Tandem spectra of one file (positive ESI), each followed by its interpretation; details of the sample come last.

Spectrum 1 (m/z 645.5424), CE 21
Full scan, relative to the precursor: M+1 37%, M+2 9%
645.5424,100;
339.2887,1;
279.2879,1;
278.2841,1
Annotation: The ion is C39H74NaO5+. This ion alone may not settle the call. Retention time: 9.0 min.

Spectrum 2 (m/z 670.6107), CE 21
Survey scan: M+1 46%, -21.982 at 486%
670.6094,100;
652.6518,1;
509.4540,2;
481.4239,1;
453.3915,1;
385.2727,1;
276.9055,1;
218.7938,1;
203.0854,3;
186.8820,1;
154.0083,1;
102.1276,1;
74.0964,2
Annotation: The ion is C42H81NNaO3+. This ion alone may not settle the call. Retention time: 9.0 min.

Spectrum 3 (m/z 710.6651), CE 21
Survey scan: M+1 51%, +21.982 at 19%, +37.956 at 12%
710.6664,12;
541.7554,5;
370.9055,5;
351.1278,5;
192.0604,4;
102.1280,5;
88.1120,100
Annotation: Ion formula probably C44H88NO5+. Retention time: 9.0 min.
Peak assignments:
88.1120 C5H14N+
102.1280 C6H16N+
710.6664 C44H88NO5+ precursor

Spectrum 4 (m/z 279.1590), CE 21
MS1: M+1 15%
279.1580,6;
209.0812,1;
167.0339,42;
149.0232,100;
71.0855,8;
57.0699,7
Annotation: [M+H]+ of C16H22O4; best candidate, uncertain: MEHP, CCCCC(CC)COC(=O)c1ccccc1C(=O)O. Likely class: Benzene and substituted derivatives. Retention time: 9.0 min.
Candidates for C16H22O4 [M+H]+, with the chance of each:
MEHP, CCCCC(CC)COC(=O)c1ccccc1C(=O)O (0.67)
Octyl hydrogen phthalate, CCCCCCCCOC(=O)c1ccccc1C(=O)O (0.04)
something else (0.29)
Peak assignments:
57.0699 C4H9+
71.0855 C5H11+
149.0232 C8H5O3+
167.0339 C8H7O4+
279.1580 C16H23O4+ precursor

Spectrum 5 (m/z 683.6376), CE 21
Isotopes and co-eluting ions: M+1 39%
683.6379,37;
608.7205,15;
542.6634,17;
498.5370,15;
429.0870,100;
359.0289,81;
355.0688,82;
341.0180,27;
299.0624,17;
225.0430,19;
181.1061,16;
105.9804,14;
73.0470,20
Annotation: Likely siloxane background ion. Retention time: 9.0 min.

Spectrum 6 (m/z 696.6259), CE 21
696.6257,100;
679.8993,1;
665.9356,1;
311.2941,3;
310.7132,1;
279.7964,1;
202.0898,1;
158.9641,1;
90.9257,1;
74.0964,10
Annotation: Tentatively the lipid Cer 44:3;O2 (C44H83NO3, [M+Na]+). This ion alone may not settle the call. The spectrum may be mixed. Retention time: 9.0 min.
Peak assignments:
74.0964 C4H12N+
311.2941 C20H39O2+
696.6257 C44H83NNaO3+ precursor

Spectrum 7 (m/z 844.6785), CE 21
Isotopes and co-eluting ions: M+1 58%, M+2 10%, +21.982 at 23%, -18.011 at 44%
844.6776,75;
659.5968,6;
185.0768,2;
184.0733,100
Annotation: Ion C48H95NO8P+, likely [M+H]+ of C48H94NO8P; structure open. Likely class: Glycerophospholipids. Retention time: 9.1 min.
Peak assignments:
184.0733 C5H15NO4P+
659.5968 C43H79O4+
844.6776 C48H95NO8P+ precursor

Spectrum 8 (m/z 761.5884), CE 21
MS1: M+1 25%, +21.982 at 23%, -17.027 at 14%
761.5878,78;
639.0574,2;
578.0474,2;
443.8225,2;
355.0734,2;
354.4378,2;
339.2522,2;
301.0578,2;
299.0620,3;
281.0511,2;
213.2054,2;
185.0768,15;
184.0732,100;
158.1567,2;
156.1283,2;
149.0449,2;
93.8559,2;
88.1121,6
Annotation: Probably PC 34:1, C42H82NO8P, as [M+H]+. What was isolated is the M+1 isotope of that ion. Retention time: 9.1 min.

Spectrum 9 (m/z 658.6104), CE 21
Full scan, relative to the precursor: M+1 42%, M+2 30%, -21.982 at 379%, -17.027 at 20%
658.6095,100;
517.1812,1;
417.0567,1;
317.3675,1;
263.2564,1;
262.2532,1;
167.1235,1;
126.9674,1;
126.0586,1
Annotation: The ion is C41H81NNaO3+. This ion alone may not settle the call. Retention time: 9.1 min.

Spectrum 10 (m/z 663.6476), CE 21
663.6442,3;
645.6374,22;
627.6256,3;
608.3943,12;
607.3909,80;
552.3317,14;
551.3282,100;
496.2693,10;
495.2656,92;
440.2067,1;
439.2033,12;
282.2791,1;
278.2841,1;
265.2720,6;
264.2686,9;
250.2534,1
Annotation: The ion is C43H84NO3+. What was isolated is the M+1 isotope of that ion. The spectrum may be mixed. Retention time: 9.1 min.

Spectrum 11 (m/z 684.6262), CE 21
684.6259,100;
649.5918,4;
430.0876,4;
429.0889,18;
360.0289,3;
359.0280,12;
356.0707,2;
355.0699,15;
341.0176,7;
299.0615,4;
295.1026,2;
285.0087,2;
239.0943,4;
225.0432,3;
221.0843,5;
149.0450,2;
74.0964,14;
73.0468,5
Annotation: Likely siloxane background ion. The spectrum may be mixed. Retention time: 9.2 min.

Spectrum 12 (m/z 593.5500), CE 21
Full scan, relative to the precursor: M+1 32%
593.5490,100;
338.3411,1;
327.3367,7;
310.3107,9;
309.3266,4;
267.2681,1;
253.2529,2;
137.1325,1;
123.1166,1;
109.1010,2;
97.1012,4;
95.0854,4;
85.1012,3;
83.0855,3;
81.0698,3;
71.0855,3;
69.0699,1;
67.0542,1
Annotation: Ion formula probably C38H73O4+. Retention time: 9.2 min.
Peak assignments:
67.0542 C5H7+
69.0699 C5H9+
71.0855 C5H11+
81.0698 C6H9+
83.0855 C6H11+
85.1012 C6H13+
95.0854 C7H11+
97.1012 C7H13+
109.1010 C8H13+
123.1166 C9H15+
137.1325 C10H17+
253.2529 C17H33O+
267.2681 C18H35O+
593.5490 C38H73O4+ precursor

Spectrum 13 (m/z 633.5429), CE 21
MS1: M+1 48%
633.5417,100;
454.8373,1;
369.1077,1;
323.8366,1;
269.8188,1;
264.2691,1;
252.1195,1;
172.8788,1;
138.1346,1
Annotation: The ion is C38H74NaO5+. This ion alone may not settle the call. Retention time: 9.2 min.

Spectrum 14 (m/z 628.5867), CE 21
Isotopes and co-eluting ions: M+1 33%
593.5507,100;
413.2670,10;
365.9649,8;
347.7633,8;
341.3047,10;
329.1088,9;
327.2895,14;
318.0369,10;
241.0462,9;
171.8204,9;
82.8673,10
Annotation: Ion formula probably C38H78NO5+. Retention time: 9.2 min.
Peak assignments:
327.2895 C20H39O3+
341.3047 C21H41O3+
593.5507 C38H73O4+

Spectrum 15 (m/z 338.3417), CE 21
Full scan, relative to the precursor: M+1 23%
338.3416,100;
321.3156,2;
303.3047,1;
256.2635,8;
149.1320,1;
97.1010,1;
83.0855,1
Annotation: Ion C22H44NO+, likely [M+H]+ of C22H43NO; structure open. Retention time: 9.2 min.
Candidates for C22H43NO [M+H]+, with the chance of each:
N-cyclohexylhexadecanamide, CCCCCCCCCCCCCCCC(=O)NC1CCCCC1 (0.11)
something else (0.89)
Peak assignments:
83.0855 C6H11+
97.1010 C7H13+
149.1320 C11H17+
256.2635 C16H34NO+
303.3047 C22H39+
321.3156 C22H41O+
338.3416 C22H44NO+ precursor

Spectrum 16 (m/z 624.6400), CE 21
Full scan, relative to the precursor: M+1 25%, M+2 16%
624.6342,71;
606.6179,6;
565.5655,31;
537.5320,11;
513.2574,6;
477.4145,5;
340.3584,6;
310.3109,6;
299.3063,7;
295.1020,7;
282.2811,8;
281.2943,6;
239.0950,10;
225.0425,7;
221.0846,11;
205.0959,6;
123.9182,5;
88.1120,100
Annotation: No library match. Formula: undetermined. Neutral losses: C3H9N to 565.5655. Retention time: 9.2 min.

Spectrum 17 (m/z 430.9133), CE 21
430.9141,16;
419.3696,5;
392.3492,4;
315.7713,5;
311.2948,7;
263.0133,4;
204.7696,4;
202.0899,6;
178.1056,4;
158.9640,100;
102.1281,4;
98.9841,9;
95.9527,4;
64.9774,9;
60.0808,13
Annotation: Likely inorganic or metal-containing ion. The spectrum may be mixed. Retention time: 9.2 min.

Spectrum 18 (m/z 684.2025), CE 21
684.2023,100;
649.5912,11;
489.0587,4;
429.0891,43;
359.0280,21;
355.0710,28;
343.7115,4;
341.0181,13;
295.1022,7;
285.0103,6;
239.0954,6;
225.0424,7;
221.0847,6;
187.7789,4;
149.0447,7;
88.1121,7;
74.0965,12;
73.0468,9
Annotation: Likely siloxane background ion. The spectrum may be mixed. Retention time: 9.2 min.

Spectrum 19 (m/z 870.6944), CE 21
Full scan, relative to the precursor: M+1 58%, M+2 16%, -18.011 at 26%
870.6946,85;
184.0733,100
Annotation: [M+H]+ of PC 42:2, C50H96NO8P. This scan alone may not settle the call. Retention time: 9.2 min.
Peak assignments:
184.0733 C5H15NO4P+
870.6946 C50H97NO8P+ precursor

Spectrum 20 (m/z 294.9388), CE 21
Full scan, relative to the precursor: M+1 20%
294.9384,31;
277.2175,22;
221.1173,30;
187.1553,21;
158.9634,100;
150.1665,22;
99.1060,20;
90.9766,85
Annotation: Probably not a sample metabolite as such: salt cluster ion, C4O4F6Na3+. Retention time: 9.2 min.

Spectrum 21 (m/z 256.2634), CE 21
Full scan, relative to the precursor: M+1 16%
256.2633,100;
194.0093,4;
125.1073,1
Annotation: The ion is C16H34NO+. Possibly formed in the source. Retention time: 9.2 min.

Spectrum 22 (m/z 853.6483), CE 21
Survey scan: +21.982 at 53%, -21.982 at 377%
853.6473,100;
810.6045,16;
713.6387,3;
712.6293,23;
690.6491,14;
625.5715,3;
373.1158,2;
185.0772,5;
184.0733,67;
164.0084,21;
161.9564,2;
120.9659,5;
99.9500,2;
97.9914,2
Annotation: Ion formula probably C47H92NNaO8P+. Likely class: Glycerophospholipids. What was isolated is the M+1 isotope of that ion. Retention time: 9.2 min.

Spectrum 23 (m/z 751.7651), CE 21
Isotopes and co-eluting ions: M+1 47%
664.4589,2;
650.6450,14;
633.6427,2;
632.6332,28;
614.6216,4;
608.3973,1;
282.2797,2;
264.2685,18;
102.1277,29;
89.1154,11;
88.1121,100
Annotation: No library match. Formula candidates: C48H99N2O3+ (67% of fragment height). If right, neutral C48H98N2O3, [M+H]+. If C48H99N2O3+: main product ions: 650.6450 C42H84NO3+, 264.2685 C18H34N+, 102.1277 C6H16N+, 88.1121 C5H14N+. Retention time: 9.3 min.

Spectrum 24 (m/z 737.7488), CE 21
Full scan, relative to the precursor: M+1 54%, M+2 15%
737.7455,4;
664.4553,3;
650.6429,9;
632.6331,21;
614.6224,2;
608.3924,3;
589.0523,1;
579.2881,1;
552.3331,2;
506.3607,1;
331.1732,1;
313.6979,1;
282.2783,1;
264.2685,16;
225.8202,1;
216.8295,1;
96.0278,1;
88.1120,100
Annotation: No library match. Formula candidates: C47H97N2O3+ (48% of fragment height). If right, neutral C47H96N2O3, [M+H]+. If C47H97N2O3+: assigned ions: 650.6429 C42H84NO3+, 264.2685 C18H34N+, 88.1120 C5H14N+. Retention time: 9.3 min.

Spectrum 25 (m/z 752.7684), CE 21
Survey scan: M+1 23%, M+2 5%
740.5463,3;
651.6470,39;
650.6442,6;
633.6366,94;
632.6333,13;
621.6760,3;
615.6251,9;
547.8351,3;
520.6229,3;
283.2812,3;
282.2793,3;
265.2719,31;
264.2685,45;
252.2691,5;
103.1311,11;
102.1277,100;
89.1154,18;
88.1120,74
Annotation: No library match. Formula: undetermined. Retention time: 9.3 min.

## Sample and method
Organism: Homo sapiens; human cytomegalovirus
Acquired on: Thermo Orbitrap Exploris 240
Time: 72 hours post infection
Treatment: HCMV infection with vehicle (water)
Method: positive mode, reversed phase C18
Material: cultured primary fibroblast cells
Strain: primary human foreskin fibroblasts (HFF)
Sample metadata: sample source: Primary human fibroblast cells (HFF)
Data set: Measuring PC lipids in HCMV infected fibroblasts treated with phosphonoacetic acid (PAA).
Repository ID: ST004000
